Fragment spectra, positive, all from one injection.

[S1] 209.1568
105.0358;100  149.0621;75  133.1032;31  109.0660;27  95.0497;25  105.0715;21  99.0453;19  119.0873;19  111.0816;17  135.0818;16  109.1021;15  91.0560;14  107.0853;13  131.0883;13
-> Fragments with one fitting formula: 135.0818 C9H11O+, 119.0873 C9H11+, 111.0816 C7H11O+, 109.0660 C7H9O+, 105.0715 C8H9+, 99.0453 C5H7O2+. RT = 3.9 min

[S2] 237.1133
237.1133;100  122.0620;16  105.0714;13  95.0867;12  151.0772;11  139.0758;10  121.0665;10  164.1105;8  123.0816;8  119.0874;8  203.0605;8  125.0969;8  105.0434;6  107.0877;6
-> Ion formula probably C13H17O4+. RT = 4.0 min

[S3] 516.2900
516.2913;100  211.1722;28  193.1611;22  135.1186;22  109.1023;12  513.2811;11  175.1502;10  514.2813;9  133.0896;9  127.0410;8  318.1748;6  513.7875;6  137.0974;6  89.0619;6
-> Fragments with one fitting formula: 137.0974 C9H13O+, 135.1186 C10H15+, 109.1023 C8H13+. RT = 3.9 min

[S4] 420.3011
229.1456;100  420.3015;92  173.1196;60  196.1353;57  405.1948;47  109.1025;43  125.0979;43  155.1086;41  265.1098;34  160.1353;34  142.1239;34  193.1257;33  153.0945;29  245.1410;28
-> Fragments with one fitting formula: 155.1086 C9H15O2+, 142.1239 C8H16NO+, 125.0979 C8H13O+, 109.1025 C8H13+. RT = 3.9 min

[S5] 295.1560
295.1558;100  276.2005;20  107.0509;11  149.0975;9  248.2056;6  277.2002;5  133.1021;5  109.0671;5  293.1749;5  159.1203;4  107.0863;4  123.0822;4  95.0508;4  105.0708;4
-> Ion formula probably C16H23O5+. This scan alone may not settle the call. RT = 3.9 min

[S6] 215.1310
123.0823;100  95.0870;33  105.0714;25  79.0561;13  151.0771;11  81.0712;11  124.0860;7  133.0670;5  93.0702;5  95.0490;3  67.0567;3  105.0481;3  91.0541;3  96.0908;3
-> Fragments with one fitting formula: 95.0870 C7H11+, 81.0712 C6H9+. RT = 4.0 min

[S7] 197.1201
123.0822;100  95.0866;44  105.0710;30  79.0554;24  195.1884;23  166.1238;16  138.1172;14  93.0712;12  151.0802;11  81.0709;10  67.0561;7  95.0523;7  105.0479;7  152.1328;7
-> Fragments with one fitting formula: 123.0822 C8H11O+, 105.0710 C8H9+, 95.0866 C7H11+, 93.0712 C7H9+, 81.0709 C6H9+, 79.0554 C6H7+. RT = 4.0 min

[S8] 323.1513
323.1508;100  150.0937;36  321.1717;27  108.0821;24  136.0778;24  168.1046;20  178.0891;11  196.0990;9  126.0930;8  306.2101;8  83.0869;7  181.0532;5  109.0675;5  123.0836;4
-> Fragments with one fitting formula: 126.0930 C7H12NO+, 108.0821 C7H10N+, 83.0869 C6H11+. RT = 3.9 min

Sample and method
Study organism: Mus musculus
MS platform: impact
Preparation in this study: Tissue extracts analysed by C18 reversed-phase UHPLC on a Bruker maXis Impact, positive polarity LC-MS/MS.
Method: C18 RP-UHPLC positive maXis Impact
Keywords: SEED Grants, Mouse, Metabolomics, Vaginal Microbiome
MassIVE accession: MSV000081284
